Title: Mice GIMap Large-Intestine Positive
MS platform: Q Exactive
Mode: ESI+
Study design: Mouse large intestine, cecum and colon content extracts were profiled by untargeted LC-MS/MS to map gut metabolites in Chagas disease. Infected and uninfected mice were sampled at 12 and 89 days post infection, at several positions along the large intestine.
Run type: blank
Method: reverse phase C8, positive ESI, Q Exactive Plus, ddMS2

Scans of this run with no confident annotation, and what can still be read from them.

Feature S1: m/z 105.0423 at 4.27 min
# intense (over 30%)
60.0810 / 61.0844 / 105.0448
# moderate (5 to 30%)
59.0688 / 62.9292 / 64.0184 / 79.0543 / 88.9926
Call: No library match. No confident formula.

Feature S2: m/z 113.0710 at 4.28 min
# intense (over 30%)
69.0337 [C4H5O+ (CH4N2 lost)] / 83.0605 [C4H7N2+ (CH2O lost)] / 113.0711 [precursor]
# moderate (5 to 30%)
54.0343 [C3H4N+ (C2H5NO lost)] / 62.9294 / 69.0450 [C3H5N2+ (C2H4O lost)] / 70.0289 [C3H4NO+ (C2H5N lost)] / 70.0653 [C4H8N+ (HNCO lost)] / 81.0449 [C4H5N2+ (CH4O lost)] / 96.0082 / 96.0809 / 103.9557
# faint (up to 5%)
56.0498 / 58.0654 / 60.0447 / 68.0499 / 72.0809 / 93.0042 / 95.0604 [C5H7N2+ (H2O lost)] / 102.0095
Call: Ion C5H9N2O+, likely [M+H]+ of C5H8N2O; structure open.
Ranked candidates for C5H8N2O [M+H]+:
2H-pyrimidin-1-ylmethanol, OCN1C=CC=NC1 0.13
none of these 0.87

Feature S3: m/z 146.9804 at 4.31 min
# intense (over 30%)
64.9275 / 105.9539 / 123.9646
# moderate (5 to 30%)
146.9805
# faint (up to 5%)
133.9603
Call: Reads as inorganic or metal-containing ion.

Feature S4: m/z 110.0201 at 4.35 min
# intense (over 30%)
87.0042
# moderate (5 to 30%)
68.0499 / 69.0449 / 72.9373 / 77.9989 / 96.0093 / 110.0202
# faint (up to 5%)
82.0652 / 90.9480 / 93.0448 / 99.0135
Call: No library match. No confident formula.

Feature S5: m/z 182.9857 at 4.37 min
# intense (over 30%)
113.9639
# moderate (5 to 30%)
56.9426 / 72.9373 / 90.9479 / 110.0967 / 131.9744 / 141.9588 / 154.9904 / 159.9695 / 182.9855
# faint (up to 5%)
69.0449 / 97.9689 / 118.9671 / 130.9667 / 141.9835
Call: Reads as inorganic or metal-containing ion.

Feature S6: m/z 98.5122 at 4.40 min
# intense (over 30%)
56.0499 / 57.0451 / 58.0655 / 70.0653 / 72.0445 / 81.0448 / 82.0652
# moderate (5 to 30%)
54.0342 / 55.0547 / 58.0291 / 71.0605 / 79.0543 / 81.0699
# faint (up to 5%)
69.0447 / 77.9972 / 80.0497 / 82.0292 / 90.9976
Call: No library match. No confident formula.

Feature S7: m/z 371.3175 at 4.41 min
# intense (over 30%)
55.0546 [C4H7+] / 57.0703 [C4H9+] / 71.0857 [C5H11+] / 101.0599 [C5H9O2+] / 111.0442 [C6H7O2+] / 129.0548 [C6H9O3+] / 147.0654 [C6H11O4+]
# moderate (5 to 30%)
83.0492 [C5H7O+] / 184.0730
# faint (up to 5%)
59.0495 / 86.0965 / 264.2679 / 355.2204
Call: [M+H]+ of C22H42O4, probably Di(2-ethylhexyl) adipate, CCCCC(CC)COC(=O)CCCCC(=O)OCC(CC)CCCC. Likely class: Fatty Acyls.
Ranked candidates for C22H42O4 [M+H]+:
Di(2-ethylhexyl) adipate, CCCCC(CC)COC(=O)CCCCC(=O)OCC(CC)CCCC 0.89
none of these 0.11

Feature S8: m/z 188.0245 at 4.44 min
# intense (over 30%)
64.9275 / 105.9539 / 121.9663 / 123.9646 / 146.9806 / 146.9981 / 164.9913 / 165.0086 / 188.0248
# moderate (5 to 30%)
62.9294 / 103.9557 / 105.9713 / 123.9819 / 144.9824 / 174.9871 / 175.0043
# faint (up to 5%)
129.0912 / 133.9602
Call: Probably not a sample metabolite as such: iron adduct ion, FeC5H12N2O2+.

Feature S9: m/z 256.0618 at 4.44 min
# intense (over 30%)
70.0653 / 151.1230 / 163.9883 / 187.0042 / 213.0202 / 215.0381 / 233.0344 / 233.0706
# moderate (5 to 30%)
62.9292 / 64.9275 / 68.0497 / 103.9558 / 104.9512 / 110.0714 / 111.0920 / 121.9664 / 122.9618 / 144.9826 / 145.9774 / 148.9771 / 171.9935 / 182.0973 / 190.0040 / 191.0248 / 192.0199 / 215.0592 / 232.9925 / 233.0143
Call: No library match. No confident formula. By mass alone: 70.0653 C4H8N+, 68.0497 C4H6N+.

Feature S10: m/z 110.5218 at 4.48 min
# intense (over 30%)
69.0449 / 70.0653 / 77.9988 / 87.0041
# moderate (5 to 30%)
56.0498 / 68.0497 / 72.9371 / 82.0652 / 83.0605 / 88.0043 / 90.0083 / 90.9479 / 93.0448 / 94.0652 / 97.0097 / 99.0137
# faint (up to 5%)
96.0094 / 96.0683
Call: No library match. No confident formula.

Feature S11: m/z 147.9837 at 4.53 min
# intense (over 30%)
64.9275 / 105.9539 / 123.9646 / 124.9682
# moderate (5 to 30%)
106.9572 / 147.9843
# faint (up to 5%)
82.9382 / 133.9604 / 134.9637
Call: Reads as inorganic or metal-containing ion.

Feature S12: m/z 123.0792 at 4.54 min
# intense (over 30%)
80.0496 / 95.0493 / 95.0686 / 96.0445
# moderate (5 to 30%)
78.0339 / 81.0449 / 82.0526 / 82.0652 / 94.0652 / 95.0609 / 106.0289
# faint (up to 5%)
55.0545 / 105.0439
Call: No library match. No confident formula. By mass alone: 95.0609 C5H7N2+, 95.0493 C6H7O+, 94.0652 C6H8N+, 82.0652 C5H8N+, 81.0449 C4H5N2+, 80.0496 C5H6N+, 78.0339 C5H4N+.

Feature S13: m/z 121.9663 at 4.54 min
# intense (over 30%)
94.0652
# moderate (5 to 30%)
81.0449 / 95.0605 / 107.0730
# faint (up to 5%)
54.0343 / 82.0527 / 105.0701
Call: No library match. No confident formula.

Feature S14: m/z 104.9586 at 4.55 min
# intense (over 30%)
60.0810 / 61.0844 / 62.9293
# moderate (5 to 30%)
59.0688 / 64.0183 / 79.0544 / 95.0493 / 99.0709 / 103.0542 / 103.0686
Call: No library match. No confident formula.

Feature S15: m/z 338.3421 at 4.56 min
# intense (over 30%)
57.0703 [C4H9+] / 69.0701 [C5H9+] / 83.0857 [C6H11+] / 338.3421 [precursor]
# moderate (5 to 30%)
55.0546 [C4H7+] / 67.0545 [C5H7+] / 71.0857 [C5H11+] / 81.0701 [C6H9+] / 85.1013 [C6H13+] / 86.0601 [C4H8NO+] / 93.0700 [C7H9+] / 95.0856 [C7H11+] / 97.0651 [C6H9O+] / 97.1014 [C7H13+] / 100.0759 [C5H10NO+] / 107.0857 [C8H11+] / 109.1015 [C8H13+] / 111.0806 [C7H11O+] / 111.1170 [C8H15+] / 114.0916 [C6H12NO+] / 121.1013 [C9H13+] / 123.1169 [C9H15+] / 125.0966 [C8H13O+] / 128.1072 [C7H14NO+] / 135.1171 [C10H15+] / 149.1326 [C11H17+] / 303.3051 [C22H39+ (H2O + NH3 lost)] / 321.3152 [C22H41O+ (NH3 lost)]
Call: Ion C22H44NO+, likely [M+H]+ of C22H43NO; structure open. Likely class: Fatty Acyls.
